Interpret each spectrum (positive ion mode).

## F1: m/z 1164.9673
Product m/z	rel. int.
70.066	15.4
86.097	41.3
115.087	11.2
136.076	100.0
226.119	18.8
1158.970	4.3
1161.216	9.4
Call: Small ions: 136.076 C8H10NO+, 86.097 C5H12N+. Retention 8.3 min.

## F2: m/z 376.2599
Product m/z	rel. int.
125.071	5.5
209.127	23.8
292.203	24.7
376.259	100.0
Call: [M+H]+ of C21H33N3O3; best candidate, uncertain: CC(C)(C)C(=O)Nc1cc(NC(=O)C(C)(C)C)cc(NC(=O)C(C)(C)C)c1. Confidence 0.53. Retention 9.5 min.
Structure candidates for C21H33N3O3 [M+H]+, most likely first: 53% CC(C)(C)C(=O)Nc1cc(NC(=O)C(C)(C)C)cc(NC(=O)C(C)(C)C)c1 | 12% N-[3,5-bis(3-methylbutanoylamino)phenyl]-3-methylbutanamide, CC(C)CC(=O)Nc1cc(NC(=O)CC(C)C)cc(NC(=O)CC(C)C)c1 | 35% other
Peak formulas, by exact mass: 376.259: C21H34N3O3+ precursor | 209.127: C11H17N2O2+ (loss of C10H17NO) | 125.071: C6H9N2O+

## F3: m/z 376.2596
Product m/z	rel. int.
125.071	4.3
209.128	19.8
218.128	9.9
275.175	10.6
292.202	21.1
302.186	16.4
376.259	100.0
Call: [M+H]+ of C21H33N3O3; best candidate, uncertain: CC(C)(C)C(=O)Nc1cc(NC(=O)C(C)(C)C)cc(NC(=O)C(C)(C)C)c1. Class: Benzene and substituted derivatives. Confidence 0.68. Retention 10.4 min.
Structure candidates for C21H33N3O3 [M+H]+, most likely first: 68% CC(C)(C)C(=O)Nc1cc(NC(=O)C(C)(C)C)cc(NC(=O)C(C)(C)C)c1 | 32% other
Peak formulas, by exact mass: 376.259: C21H34N3O3+ precursor | 302.186: C17H24N3O2+ (loss of C4H10O) | 292.202: C16H26N3O2+ (loss of C5H8O) | 275.175: C16H23N2O2+ (loss of C5H11NO) | 218.128: C12H16N3O+ (loss of C9H18O2) | 209.128: C11H17N2O2+ (loss of C10H17NO) | 125.071: C6H9N2O+

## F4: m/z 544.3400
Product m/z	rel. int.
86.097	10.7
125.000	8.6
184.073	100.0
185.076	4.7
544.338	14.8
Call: Tentatively the lipid LPC 20:4 (C28H50NO7P, [M+H]+). Confidence 0.53. Retention 12.2 min.
Peak formulas, by exact mass: 544.338: C28H51NO7P+ precursor | 184.073: C5H15NO4P+ | 125.000: C2H6O4P+ | 86.097: C5H12N+

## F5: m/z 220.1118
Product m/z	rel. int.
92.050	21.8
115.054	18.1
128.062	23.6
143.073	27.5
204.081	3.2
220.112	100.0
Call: [M+H]+ of C16H13N, probably N-phenyl-2H-naphthalen-1-imine, C1=Cc2ccccc2C(=Nc2ccccc2)C1. Class: Naphthalenes. Confidence 0.72. Retention 12.9 min.
Structure candidates for C16H13N [M+H]+, most likely first: 72% N-phenyl-2H-naphthalen-1-imine, C1=Cc2ccccc2C(=Nc2ccccc2)C1 | 6% N-phenyl-1H-naphthalen-2-imine, C1=Cc2ccccc2CC1=Nc1ccccc1 | 22% other
Peak formulas, by exact mass: 220.112: C16H14N+ precursor | 204.081: C15H10N+ (loss of CH4) | 143.073: C10H9N+• | 128.062: C10H8+• | 115.054: C9H7+ (loss of C7H7N) | 92.050: C6H6N+ (loss of C10H8)

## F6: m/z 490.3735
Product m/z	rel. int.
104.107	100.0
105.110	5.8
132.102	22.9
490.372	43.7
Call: [M+H]+ of C26H51NO7; probably LDGCC 16:0, CCCCCCCCCCCCCCCC(=O)OCC(O)COC(OCC[N+](C)(C)C)C(=O)[O-] or a near isomer. Confidence 0.84. Retention 14.1 min.
Structure candidates for C26H51NO7 [M+H]+, most likely first: 84% LDGCC 16:0, CCCCCCCCCCCCCCCC(=O)OCC(O)COC(OCC[N+](C)(C)C)C(=O)[O-] | 16% other
Peak formulas, by exact mass: 490.372: C26H52NO7+ precursor | 132.102: C6H14NO2+ | 104.107: C5H14NO+

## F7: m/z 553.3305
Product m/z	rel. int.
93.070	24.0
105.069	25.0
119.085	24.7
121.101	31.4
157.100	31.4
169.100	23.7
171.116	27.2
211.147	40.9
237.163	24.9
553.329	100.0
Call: Small ions: 171.116 C13H15+, 121.101 C9H13+, 119.085 C9H11+, 105.069 C8H9+, 93.070 C7H9+. Retention 15.4 min.

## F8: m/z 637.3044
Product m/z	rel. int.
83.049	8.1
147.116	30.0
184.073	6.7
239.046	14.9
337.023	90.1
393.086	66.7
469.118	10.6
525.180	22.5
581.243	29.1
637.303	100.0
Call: [M+H]+ of C33H50O8P2; best candidate, uncertain: CC(C)(C)c1ccc(OP2(=O)OCC3(CO2)COP(=O)(Oc2ccc(C(C)(C)C)cc2C(C)(C)C)OC3)c(C(C)(C)C)c1. Confidence 0.63. Retention 16.5 min.
Structure candidates for C33H50O8P2 [M+H]+, most likely first: 63% CC(C)(C)c1ccc(OP2(=O)OCC3(CO2)COP(=O)(Oc2ccc(C(C)(C)C)cc2C(C)(C)C)OC3)c(C(C)(C)C)c1 | 37% other
Peak formulas, by exact mass: 637.303: C33H51O8P2+ precursor | 581.243: C29H43O8P2+ (loss of C4H8) | 525.180: C25H35O8P2+ (loss of C8H16) | 469.118: C21H27O8P2+ (loss of C12H24) | 393.086: C15H23O8P2+ | 337.023: C11H15O8P2+ | 239.046: C11H12O4P+ | 147.116: C11H15+ | 83.049: C5H7O+

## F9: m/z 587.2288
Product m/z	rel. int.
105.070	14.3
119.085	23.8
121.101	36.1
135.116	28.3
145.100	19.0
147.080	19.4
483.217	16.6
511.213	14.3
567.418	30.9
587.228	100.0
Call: Ion formula probably C25H40NaO14+. This scan alone may not settle the call. Confidence 0.65. Retention 16.8 min.
Peak formulas, by exact mass: 587.228: C25H40NaO14+ precursor | 511.213: C23H36NaO11+ (loss of C2H4O3) | 147.080: C10H11O+ | 145.100: C11H13+ | 135.116: C10H15+ | 121.101: C9H13+ | 119.085: C9H11+ | 105.070: C8H9+

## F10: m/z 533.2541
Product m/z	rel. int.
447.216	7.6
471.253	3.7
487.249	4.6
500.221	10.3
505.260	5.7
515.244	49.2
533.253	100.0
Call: Likely formula C33H32N4O3 ([M+H]+, ion C33H33N4O3+). Class: Tetrapyrroles and derivatives. Confidence 0.79. Retention 16.9 min.
Peak formulas, by exact mass: 533.253: C33H33N4O3+ precursor | 515.244: C33H31N4O2+ (loss of H2O) | 505.260: C32H33N4O2+ (loss of CO) | 500.221: C32H28N4O2+• | 487.249: C32H31N4O+ (loss of CH2O2) | 471.253: C32H31N4+ (loss of CH2O3) | 447.216: C29H27N4O+ (loss of C4H6O2)

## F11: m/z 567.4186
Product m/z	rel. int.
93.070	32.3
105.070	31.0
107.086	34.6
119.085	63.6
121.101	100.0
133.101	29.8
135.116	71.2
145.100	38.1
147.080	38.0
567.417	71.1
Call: Likely formula C40H54O2 ([M+H]+, ion C40H55O2+). Class: Prenol lipids. Confidence 0.82. Retention 17.0 min.
Structure candidates for C40H54O2 [M+H]+, most likely first: 10% Diatoxanthin, CC(C#CC1=C(C)CC(O)CC1(C)C)=CC=CC(C)=CC=CC=C(C)C=CC=C(C)C=CC1=C(C)CC(O)CC1(C)C | 90% other
Peak formulas, by exact mass: 567.417: C40H55O2+ precursor | 147.080: C10H11O+ | 145.100: C11H13+ | 135.116: C10H15+ | 133.101: C10H13+ | 121.101: C9H13+ | 119.085: C9H11+ | 107.086: C8H11+ | 105.070: C8H9+ | 93.070: C7H9+

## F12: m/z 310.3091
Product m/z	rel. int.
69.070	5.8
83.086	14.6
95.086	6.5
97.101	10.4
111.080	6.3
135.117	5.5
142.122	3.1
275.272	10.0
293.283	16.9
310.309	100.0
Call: Likely the lipid FA 20:1 amide (C20H39NO, [M+H]+). Confidence 0.85. Retention 17.4 min.
Peak formulas, by exact mass: 310.309: C20H40NO+ precursor | 293.283: C20H37O+ (loss of NH3) | 275.272: C20H35+ (loss of H2O + NH3) | 142.122: C8H16NO+ (loss of C12H24) | 135.117: C10H15+ (loss of C10H25NO) | 111.080: C7H11O+ (loss of C13H29N) | 97.101: C7H13+ | 95.086: C7H11+ | 83.086: C6H11+ | 69.070: C5H9+

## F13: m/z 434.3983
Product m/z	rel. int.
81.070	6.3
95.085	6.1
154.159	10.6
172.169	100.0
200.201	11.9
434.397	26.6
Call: Likely formula C26H53NO2 ([M+Na]+, ion C26H53NNaO2+). Another ion of the same compound would help confirm this. Confidence 0.70. Retention 18.9 min.
Peak formulas, by exact mass: 434.397: C26H53NNaO2+ precursor | 200.201: C12H26NO+ | 172.169: C10H22NO+ | 154.159: C10H20N+ | 95.085: C7H11+ | 81.070: C6H9+

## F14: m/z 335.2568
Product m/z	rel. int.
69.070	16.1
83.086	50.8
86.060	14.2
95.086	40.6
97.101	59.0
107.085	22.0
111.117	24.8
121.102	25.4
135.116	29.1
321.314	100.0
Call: Ion formula C21H35O3+; adduct and structure open. This scan alone may not settle the call. Confidence 0.97. Retention 19.0 min.
Structure candidates for C21H34O3 [M+H]+, most likely first: 6% 3-[(Z)-hexadec-7-enyl]-4-methylfuran-2,5-dione, CCCCCCCCC=CCCCCCCC1=C(C)C(=O)OC1=O | 5% CCCC(C)CC(C)CC(C)C=C(C)c1oc(=O)c(C)c(O)c1C | 89% other
Peak formulas, by exact mass: 135.116: C10H15+ | 121.102: C9H13+ | 111.117: C8H15+ | 107.085: C8H11+ | 97.101: C7H13+ | 95.086: C7H11+ | 83.086: C6H11+ | 69.070: C5H9+

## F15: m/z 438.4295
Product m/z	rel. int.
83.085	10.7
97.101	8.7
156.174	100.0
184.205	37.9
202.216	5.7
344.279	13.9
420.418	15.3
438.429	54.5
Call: Likely formula C28H55NO2 ([M+H]+, ion C28H56NO2+). Confidence 0.88. Retention 19.1 min.
Peak formulas, by exact mass: 438.429: C28H56NO2+ precursor | 202.216: C12H28NO+ | 184.205: C12H26N+ | 156.174: C10H22N+ | 97.101: C7H13+ | 83.085: C6H11+

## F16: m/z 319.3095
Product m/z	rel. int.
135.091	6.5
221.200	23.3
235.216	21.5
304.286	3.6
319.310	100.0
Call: Ion formula probably C21H39N2+. Confidence 0.71. Retention 19.1 min.
Peak formulas, by exact mass: 319.310: C21H39N2+ precursor | 304.286: C20H36N2+• | 235.216: C15H27N2+ (loss of C6H12) | 221.200: C14H25N2+ (loss of C7H14) | 135.091: C8H11N2+ (loss of C13H28)

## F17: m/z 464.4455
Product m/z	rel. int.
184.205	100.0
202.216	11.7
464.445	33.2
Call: Ion formula probably C30H58NO2+. Confidence 0.53. Retention 19.3 min.
Structure candidates for C30H57NO2 [M+H]+, most likely first: 10% CCCCCC=CCC=CCCCCCCCC(=O)OCCCCCCCCCCCCN (in silico) | 90% other
Peak formulas, by exact mass: 464.445: C30H58NO2+ precursor | 202.216: C12H28NO+ | 184.205: C12H26N+

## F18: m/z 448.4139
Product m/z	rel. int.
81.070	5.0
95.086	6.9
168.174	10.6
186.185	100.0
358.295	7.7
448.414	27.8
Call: Ion formula probably C27H55NNaO2+. Another ion of the same compound would help confirm this. Confidence 0.61. Retention 19.4 min.
Peak formulas, by exact mass: 448.414: C27H55NNaO2+ precursor | 186.185: C11H24NO+ | 168.174: C11H22N+ | 95.086: C7H11+ | 81.070: C6H9+

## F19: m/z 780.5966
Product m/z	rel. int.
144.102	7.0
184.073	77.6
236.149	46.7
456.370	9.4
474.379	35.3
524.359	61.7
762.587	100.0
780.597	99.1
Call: Mass differences fit H2O to 762.587. Small ions: 144.102 C7H14NO2+. Retention 19.6 min.

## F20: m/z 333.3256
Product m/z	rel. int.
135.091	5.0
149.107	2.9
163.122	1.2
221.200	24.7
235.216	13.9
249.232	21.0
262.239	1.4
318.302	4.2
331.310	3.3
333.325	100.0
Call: Likely formula C22H40N2 ([M+H]+, ion C22H41N2+). This scan alone may not settle the call. Confidence 0.73. Retention 19.9 min.
Structure candidates for C22H40N2 [M+H]+, most likely first: 15% 2,3-dimethyl-5,6-dioctylpyrazine, CCCCCCCCc1nc(C)c(C)nc1CCCCCCCC | 10% 2,5-dimethyl-3,6-dioctylpyrazine, CCCCCCCCc1nc(C)c(CCCCCCCC)nc1C | 6% 2,6-dimethyl-3,5-dioctylpyrazine, CCCCCCCCc1nc(CCCCCCCC)c(C)nc1C | 4% 2,5-dimethyl-4,6-dioctylpyrimidine, CCCCCCCCc1nc(C)nc(CCCCCCCC)c1C | 65% other
Peak formulas, by exact mass: 333.325: C22H41N2+ precursor | 318.302: C21H38N2+• | 249.232: C16H29N2+ (loss of C6H12) | 235.216: C15H27N2+ (loss of C7H14) | 221.200: C14H25N2+ (loss of C8H16) | 163.122: C10H15N2+ (loss of C12H26) | 149.107: C9H13N2+ (loss of C13H28) | 135.091: C8H11N2+ (loss of C14H30)

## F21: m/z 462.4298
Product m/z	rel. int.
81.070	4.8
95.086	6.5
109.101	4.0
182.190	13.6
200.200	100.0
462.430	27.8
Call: Likely formula C28H57NO2 ([M+Na]+, ion C28H57NNaO2+). Another ion of the same compound would help confirm this. Confidence 0.73. Retention 19.9 min.
Peak formulas, by exact mass: 462.430: C28H57NNaO2+ precursor | 200.200: C12H26NO+ | 182.190: C12H24N+ | 109.101: C8H13+ | 95.086: C7H11+ | 81.070: C6H9+

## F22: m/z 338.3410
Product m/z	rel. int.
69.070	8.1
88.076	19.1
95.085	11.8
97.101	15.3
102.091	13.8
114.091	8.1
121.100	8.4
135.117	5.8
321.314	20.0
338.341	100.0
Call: Tentatively the lipid FA 22:1 amide (C22H43NO, [M+H]+). Confidence 0.53. Retention 20.1 min.
Peak formulas, by exact mass: 338.341: C22H44NO+ precursor | 321.314: C22H41O+ (loss of NH3) | 135.117: C10H15+ | 121.100: C9H13+ | 114.091: C6H12NO+ | 102.091: C5H12NO+ | 97.101: C7H13+ | 95.085: C7H11+ | 88.076: C4H10NO+ | 69.070: C5H9+

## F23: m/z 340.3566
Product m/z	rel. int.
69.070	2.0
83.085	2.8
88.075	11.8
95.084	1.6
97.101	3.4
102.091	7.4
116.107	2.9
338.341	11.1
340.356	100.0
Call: [M+H]+ of C22H45NO; a weak lead is Docosanamide, CCCCCCCCCCCCCCCCCCCCCC(N)=O or something close to it. Class: Fatty Acyls. Confidence 0.67. Retention 20.1 min.
Structure candidates for C22H45NO [M+H]+, most likely first: 67% Docosanamide, CCCCCCCCCCCCCCCCCCCCCC(N)=O | 33% other
Peak formulas, by exact mass: 340.356: C22H46NO+ precursor | 116.107: C6H14NO+ | 102.091: C5H12NO+ | 97.101: C7H13+ | 88.075: C4H10NO+ | 83.085: C6H11+ | 69.070: C5H9+

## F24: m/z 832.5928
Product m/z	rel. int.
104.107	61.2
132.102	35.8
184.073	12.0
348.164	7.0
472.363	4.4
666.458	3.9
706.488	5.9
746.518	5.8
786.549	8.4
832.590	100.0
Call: Mass differences fit C2H6O to 786.549. Small ions: 132.102 C6H14NO2+, 104.107 C5H14NO+. Retention 20.3 min.

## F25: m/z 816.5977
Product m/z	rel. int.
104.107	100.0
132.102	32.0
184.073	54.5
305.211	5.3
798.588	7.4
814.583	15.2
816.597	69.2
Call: Small ions: 132.102 C6H14NO2+, 104.107 C5H14NO+. Retention 20.4 min.

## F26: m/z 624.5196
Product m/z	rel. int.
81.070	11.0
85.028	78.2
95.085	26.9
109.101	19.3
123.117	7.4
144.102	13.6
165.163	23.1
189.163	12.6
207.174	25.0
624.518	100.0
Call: Formula candidates: C37H70NO6+, score 0.78. If C37H70NO6+: assigned ions: 207.174 C14H23O+, 189.163 C14H21+, 165.163 C12H21+, 123.117 C9H15+, 109.101 C8H13+, 95.085 C7H11+, 85.028 C4H5O2+, 81.070 C6H9+. Retention 20.5 min.

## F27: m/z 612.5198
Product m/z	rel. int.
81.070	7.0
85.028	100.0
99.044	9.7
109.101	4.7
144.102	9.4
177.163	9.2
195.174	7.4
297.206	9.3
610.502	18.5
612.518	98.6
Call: Formula candidates: C36H70NO6+, score 0.89. If C36H70NO6+: peaks explained: 297.206 C17H29O4+, 195.174 C13H23O+, 177.163 C13H21+, 109.101 C8H13+, 99.044 C5H7O2+, 85.028 C4H5O2+, 81.070 C6H9+. Retention 20.5 min.

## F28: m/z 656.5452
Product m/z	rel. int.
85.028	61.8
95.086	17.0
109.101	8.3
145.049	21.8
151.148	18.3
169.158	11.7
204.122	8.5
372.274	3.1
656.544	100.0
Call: Small ions: 151.148 C11H19+, 109.101 C8H13+, 95.086 C7H11+, 85.028 C4H5O2+. Retention 20.5 min.

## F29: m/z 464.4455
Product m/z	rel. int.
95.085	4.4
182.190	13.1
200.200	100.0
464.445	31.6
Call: Likely the lipid Cer 30:1;O2 (C30H59NO3, [M+H-H2O]+). Confidence 0.78. Retention 20.6 min.
Peak formulas, by exact mass: 464.445: C30H58NO2+ precursor | 200.200: C12H26NO+ | 182.190: C12H24N+ | 95.085: C7H11+

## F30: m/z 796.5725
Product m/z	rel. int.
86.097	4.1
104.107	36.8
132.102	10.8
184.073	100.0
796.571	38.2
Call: Small ions: 132.102 C6H14NO2+, 104.107 C5H14NO+. Retention 20.6 min.

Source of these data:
Source: Orbicella faveolata
Mass spectrometer: impact II
Preparation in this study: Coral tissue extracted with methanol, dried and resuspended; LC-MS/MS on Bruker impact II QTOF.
Treatment: amoxicillin
Health: SCTLD present
Setting: Sand
Time: Summer
Material: coral tissue extract
Project: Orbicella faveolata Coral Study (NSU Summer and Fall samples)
